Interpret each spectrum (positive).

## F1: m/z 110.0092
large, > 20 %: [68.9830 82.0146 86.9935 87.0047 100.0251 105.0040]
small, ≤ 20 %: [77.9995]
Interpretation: Reads as magnesium adduct ion (MgC3H4NO2+). (p = 0.97). Elutes at 0.2 min.

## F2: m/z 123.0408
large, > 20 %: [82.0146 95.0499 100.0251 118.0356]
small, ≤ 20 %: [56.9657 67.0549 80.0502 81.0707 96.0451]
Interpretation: Reads as magnesium adduct ion (MgC4H7N2O+). (p = 0.75). Elutes at 0.2 min.

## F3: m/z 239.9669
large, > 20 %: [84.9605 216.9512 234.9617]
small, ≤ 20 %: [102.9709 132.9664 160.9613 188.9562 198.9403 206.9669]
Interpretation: Likely inorganic or metal-containing ion. (p = 0.80). Elutes at 0.3 min.

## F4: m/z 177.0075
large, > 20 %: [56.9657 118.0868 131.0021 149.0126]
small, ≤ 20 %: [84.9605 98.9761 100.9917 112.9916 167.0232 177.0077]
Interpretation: Reads as calcium adduct ion (CaC4H9O5+). (p = 0.69). Elutes at 0.3 min.

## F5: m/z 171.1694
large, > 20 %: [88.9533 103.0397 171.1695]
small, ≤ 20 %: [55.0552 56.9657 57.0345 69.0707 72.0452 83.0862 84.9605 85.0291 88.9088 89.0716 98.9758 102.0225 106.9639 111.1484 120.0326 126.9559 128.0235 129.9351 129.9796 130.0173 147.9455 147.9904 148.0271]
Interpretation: Losses from the precursor: C2H4O2 to 111.1484. Elutes at 0.3 min.

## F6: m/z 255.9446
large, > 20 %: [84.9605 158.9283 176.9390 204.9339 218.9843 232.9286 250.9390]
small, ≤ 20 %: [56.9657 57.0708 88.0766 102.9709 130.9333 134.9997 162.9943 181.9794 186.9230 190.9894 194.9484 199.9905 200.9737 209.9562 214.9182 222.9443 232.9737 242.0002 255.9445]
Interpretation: Likely inorganic or metal-containing ion. (p = 0.80). Elutes at 0.3 min.

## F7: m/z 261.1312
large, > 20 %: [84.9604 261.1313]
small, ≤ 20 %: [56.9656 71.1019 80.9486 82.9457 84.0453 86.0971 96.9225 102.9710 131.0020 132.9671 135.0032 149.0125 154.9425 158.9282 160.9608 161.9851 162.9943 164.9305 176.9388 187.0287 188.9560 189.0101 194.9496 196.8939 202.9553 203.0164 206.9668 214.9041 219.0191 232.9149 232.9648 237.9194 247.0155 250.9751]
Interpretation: By mass alone: 86.0971 C5H12N+, 84.0453 C4H6NO+. Elutes at 0.3 min.

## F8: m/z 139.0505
large, > 20 %: [93.0455 [C5H5N2+ (CH2O2 lost)] 121.0402 [C6H5N2O+ (H2O lost)] 139.0506 [C6H7N2O2+ (precursor)]]
small, ≤ 20 %: [56.9657 80.9486 83.0499 [C5H7O+ (CN2O lost)] 90.9531 93.0705 95.0611 [C5H7N2+ (CO2 lost)] 95.0862 97.0654]
Interpretation: Tentatively Urocanic acid, O=C(O)C=Cc1cnc[nH]1 (C6H6N2O2, [M+H]+). (p = 0.62). Elutes at 0.3 min.
Structure candidates for C6H6N2O2 [M+H]+, most likely first: Urocanic acid, O=C(O)C=Cc1cnc[nH]1 0.62; none of these 0.38

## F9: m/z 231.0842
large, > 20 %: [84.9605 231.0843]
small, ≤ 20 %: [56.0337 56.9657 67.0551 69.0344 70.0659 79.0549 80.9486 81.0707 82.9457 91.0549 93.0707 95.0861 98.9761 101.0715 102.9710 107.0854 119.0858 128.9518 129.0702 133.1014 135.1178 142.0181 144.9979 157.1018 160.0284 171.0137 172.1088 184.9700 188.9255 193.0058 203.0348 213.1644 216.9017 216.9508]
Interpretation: By mass alone: 157.1018 C12H13+, 133.1014 C10H13+, 129.0702 C10H9+, 119.0858 C9H11+, 101.0715 C4H9N2O+, 93.0707 C7H9+, 91.0549 C7H7+, 81.0707 C6H9+, 79.0549 C6H7+, 70.0659 C4H8N+, 69.0344 C4H5O+, 67.0551 C5H7+. Elutes at 0.3 min.

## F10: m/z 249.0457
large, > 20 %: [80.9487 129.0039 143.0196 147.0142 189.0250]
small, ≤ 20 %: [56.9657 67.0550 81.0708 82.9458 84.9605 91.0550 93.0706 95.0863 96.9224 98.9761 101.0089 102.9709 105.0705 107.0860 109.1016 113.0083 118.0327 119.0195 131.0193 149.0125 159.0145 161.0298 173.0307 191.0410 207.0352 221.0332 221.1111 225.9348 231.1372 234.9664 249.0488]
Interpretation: Losses from the precursor: C2H4O2 to 189.0250. Elutes at 0.3 min.

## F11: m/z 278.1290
large, > 20 %: [200.0825 [C11H10N3O+ (C6H6 lost)] 278.1292 [C17H16N3O+ (precursor)]]
small, ≤ 20 %: [56.9656 57.0708 [C4H9+] 60.0815 74.9315 76.9289 80.9484 84.9604 90.9484 95.0610 [C5H7N2+] 115.0548 [C9H7+] 117.1486 132.0449 [C8H6NO+] 140.0012 146.0601 [C9H8NO+] 160.0632 [C9H8N2O+•] 173.0714 [C10H9N2O+] 198.1249 198.8538 204.0179 222.8989 236.1732 240.9077]
Interpretation: Tentatively Coelenteramine, Nc1ncc(-c2ccc(O)cc2)nc1Cc1ccccc1 (C17H15N3O, [M+H]+). (p = 0.70). Elutes at 0.4 min.
Structure candidates for C17H15N3O [M+H]+, most likely first: Coelenteramine, Nc1ncc(-c2ccc(O)cc2)nc1Cc1ccccc1 0.70; none of these 0.30

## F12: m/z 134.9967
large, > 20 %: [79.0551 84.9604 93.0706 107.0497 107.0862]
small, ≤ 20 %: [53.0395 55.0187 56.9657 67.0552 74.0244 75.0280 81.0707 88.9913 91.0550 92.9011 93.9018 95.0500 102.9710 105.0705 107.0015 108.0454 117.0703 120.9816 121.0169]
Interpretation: Losses from the precursor: CH4O to 102.9710. Elutes at 0.4 min.

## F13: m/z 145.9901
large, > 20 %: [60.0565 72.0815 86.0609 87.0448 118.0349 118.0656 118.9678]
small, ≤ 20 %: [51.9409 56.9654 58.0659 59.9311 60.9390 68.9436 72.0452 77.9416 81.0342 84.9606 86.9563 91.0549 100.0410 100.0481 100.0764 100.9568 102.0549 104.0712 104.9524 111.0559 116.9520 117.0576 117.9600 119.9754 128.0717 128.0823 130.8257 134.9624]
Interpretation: Likely inorganic or metal-containing ion. A better scan would help confirm this. (p = 0.77). Elutes at 0.4 min.

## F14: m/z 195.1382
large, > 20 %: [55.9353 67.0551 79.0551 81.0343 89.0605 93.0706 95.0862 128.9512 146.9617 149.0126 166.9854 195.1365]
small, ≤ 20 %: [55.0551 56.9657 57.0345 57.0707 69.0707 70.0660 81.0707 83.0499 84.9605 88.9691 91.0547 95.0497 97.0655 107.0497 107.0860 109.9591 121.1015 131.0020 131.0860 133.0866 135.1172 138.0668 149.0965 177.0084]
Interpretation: Losses from the precursor: C2H6O to 149.0965, C2H4O2 to 135.1172. By mass alone: 138.0668 C6H8N3O+, 135.1172 C10H15+, 121.1015 C9H13+, 107.0860 C8H11+, 107.0497 C7H7O+, 97.0655 C6H9O+, 95.0862 C7H11+, 95.0497 C6H7O+, 93.0706 C7H9+, 91.0547 C7H7+, 89.0605 C4H9O2+, 83.0499 C5H7O+, 81.0707 C6H9+, 81.0343 C5H5O+, 79.0551 C6H7+, 69.0707 C5H9+, 67.0551 C5H7+, 57.0707 C4H9+, 55.0551 C4H7+. Often a marker: 91.0547 (benzyl or tropylium), 89.0605 (polyethylene glycol unit); isomers are possible. Elutes at 0.4 min.

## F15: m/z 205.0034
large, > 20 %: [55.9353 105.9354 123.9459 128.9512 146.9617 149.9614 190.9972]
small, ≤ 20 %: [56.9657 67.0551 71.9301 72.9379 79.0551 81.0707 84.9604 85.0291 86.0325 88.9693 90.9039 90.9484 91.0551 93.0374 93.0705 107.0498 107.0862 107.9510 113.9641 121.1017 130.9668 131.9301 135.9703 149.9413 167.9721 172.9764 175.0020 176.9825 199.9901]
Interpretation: Likely inorganic or metal-containing ion. (p = 0.80). Elutes at 0.4 min.

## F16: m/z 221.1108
large, > 20 %: [186.0909 221.1115 [C12H17N2S+ (precursor)]]
small, ≤ 20 %: [55.0551 [C4H7+] 57.0707 [C4H9+] 67.0551 [C5H7+] 69.0707 [C5H9+] 79.0549 [C6H7+] 81.0706 [C6H9+] 84.9604 90.0380 [C3H8NS+] 91.0546 [C7H7+] 93.0704 [C7H9+] 95.0498 95.0864 [C7H11+] 105.0705 [C8H9+] 108.0687 [C6H8N2+•] 109.0652 109.1019 [C8H13+] 119.0856 [C9H11+] 121.0653 121.1017 [C9H13+] 123.0811 123.1172 [C9H15+ (C3H2N2S lost)] 133.1012 [C10H13+ (C2H4N2S lost)] 137.0964 147.0920 [C9H11N2+ (C3H6S lost)] 161.0961 161.1328 [C12H17+ (N2S lost)] 164.0531 [C9H10NS+ (C3H7N lost)] 166.9431 175.0873 185.0825 193.0027 197.9529 203.1799 206.8905]
Interpretation: Best ion formula, uncertain: C12H17N2S+. (p = 0.84). Elutes at 0.4 min.

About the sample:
Organism: Mus musculus
Acquired on: Q Exactive Plus
Study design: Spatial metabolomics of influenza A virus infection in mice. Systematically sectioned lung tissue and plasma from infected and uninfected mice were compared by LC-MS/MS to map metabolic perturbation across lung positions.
Health: influenza
Method: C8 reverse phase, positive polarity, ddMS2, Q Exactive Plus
Treatment: influenza A virus infection
Material: lung tissue
Latitude and longitude as deposited: 35.19 N, 97.44 W
Extract: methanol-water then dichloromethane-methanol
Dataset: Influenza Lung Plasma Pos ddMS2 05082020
